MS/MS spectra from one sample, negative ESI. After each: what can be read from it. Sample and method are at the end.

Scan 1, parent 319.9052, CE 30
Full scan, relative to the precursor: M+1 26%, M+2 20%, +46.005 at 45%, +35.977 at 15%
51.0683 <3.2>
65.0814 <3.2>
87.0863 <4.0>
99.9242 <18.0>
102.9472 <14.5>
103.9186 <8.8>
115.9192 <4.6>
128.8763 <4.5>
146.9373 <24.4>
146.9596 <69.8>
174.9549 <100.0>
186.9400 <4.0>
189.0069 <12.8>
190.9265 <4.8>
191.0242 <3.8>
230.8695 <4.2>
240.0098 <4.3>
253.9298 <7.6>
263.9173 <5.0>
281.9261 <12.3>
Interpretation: Likely inorganic or metal-containing ion. RT = 2.8 min

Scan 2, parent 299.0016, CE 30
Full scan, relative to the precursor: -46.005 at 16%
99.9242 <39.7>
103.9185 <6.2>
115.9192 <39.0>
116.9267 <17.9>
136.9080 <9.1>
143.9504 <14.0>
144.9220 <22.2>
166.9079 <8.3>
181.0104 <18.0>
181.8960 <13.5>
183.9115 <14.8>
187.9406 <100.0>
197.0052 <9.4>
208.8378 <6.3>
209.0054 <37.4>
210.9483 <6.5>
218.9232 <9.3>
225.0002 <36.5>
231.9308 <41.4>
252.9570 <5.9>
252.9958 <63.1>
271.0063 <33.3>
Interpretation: Losses from the precursor: CO to 271.0063, CH2O2 to 252.9958. RT = 2.9 min

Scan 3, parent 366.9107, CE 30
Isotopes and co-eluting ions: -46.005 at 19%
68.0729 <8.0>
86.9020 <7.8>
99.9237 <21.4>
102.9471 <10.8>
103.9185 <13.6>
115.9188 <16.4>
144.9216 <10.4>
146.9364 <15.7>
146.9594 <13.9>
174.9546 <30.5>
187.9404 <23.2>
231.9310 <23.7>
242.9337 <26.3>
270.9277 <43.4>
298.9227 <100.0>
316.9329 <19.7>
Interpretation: Likely inorganic or metal-containing ion. RT = 2.9 min

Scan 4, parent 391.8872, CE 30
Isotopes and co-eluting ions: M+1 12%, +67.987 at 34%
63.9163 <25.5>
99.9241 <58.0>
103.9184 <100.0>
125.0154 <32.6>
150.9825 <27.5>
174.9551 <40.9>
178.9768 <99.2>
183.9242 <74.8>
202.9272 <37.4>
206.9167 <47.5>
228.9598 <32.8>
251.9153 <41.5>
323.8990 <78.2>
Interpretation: Likely inorganic or metal-containing ion. RT = 3.2 min

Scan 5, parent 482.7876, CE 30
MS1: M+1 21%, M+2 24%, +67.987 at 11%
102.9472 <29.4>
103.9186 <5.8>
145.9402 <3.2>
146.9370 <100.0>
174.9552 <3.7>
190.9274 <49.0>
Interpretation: Likely inorganic or metal-containing ion. RT = 4.7 min

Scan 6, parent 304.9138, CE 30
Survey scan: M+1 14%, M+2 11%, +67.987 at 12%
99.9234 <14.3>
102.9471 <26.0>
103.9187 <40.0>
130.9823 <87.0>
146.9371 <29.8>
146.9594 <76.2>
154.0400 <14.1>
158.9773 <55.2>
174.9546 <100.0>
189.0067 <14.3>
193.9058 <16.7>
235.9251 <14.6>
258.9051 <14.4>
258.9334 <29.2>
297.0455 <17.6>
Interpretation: Likely inorganic or metal-containing ion. RT = 5.1 min

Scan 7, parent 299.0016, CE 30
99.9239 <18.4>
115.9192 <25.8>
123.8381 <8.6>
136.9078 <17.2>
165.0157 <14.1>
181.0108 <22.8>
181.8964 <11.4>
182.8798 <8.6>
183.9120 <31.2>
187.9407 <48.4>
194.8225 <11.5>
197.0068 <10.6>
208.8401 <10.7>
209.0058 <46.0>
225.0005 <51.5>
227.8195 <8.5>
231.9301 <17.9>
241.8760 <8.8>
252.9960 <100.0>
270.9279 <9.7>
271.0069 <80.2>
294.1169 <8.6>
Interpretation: Losses from the precursor: CO to 271.0069, CH2O2 to 252.9960. RT = 5.1 min

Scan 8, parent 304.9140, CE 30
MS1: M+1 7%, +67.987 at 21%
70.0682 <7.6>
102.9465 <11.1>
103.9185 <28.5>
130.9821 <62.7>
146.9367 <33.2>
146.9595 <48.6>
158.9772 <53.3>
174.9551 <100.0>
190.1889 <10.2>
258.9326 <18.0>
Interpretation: Likely inorganic or metal-containing ion. RT = 5.5 min

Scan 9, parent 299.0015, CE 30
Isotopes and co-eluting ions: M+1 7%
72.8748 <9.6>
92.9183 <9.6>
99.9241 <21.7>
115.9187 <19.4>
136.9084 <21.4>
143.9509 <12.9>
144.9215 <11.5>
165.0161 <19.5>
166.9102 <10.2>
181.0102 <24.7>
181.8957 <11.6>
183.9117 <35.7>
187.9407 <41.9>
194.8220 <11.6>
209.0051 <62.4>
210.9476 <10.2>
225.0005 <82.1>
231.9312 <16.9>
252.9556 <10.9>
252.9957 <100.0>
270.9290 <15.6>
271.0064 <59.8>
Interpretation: Losses from the precursor: CO to 271.0064, CH2O2 to 252.9957. RT = 6.2 min

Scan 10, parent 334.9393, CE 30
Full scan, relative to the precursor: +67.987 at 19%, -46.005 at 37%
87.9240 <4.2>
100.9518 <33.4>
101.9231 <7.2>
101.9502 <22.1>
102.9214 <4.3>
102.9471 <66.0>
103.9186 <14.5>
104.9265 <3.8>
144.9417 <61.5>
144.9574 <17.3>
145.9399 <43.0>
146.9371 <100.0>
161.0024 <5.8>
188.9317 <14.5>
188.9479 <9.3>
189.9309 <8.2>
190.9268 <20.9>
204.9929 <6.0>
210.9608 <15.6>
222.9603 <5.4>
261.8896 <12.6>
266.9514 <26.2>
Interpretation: Likely inorganic or metal-containing ion. RT = 6.7 min

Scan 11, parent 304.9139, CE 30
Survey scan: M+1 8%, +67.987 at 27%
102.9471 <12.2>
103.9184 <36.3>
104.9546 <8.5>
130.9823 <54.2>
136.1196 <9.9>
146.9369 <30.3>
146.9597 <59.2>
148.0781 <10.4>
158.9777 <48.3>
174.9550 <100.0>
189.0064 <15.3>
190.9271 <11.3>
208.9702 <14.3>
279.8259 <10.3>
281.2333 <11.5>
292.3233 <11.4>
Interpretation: Likely inorganic or metal-containing ion. RT = 7.1 min

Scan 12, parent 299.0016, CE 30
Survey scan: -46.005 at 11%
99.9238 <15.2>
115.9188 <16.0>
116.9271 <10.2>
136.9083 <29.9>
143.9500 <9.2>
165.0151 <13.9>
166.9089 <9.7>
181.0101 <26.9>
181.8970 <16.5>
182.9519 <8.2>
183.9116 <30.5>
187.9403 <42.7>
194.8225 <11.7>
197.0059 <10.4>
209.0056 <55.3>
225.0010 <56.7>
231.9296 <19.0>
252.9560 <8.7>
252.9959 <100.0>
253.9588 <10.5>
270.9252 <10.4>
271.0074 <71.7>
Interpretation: Losses from the precursor: CO to 271.0074, CH2O2 to 252.9959, C2H2O3 to 225.0010. RT = 9.0 min

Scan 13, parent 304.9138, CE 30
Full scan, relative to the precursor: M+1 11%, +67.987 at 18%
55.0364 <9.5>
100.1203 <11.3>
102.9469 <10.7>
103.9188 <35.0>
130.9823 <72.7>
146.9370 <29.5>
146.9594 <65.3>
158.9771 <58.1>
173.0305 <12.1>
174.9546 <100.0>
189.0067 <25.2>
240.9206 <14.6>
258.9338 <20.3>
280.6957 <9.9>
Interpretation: Likely inorganic or metal-containing ion. RT = 9.5 min

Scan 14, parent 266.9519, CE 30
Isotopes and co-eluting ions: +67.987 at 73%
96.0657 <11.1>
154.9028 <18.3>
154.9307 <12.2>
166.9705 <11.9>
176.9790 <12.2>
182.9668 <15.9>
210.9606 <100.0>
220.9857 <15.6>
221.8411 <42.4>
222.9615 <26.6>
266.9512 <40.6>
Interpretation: Likely inorganic or metal-containing ion. RT = 9.8 min

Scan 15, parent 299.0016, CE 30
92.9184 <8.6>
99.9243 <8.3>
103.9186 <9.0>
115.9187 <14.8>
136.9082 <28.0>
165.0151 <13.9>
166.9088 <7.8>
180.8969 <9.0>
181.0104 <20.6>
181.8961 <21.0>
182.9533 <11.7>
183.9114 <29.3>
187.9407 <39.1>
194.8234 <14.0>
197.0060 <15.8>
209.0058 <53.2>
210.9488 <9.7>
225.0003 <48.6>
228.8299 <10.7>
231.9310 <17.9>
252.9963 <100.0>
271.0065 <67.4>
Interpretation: Losses from the precursor: CO to 271.0065, CH2O2 to 252.9963. RT = 10.1 min

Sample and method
Source given for the study: Reticulitermes speratus
Mass spectrometer: Q Exactive
Sample: organism: Reticulitermes speratus; isolate: SMC_MT548; tissue: Soldier midgut content
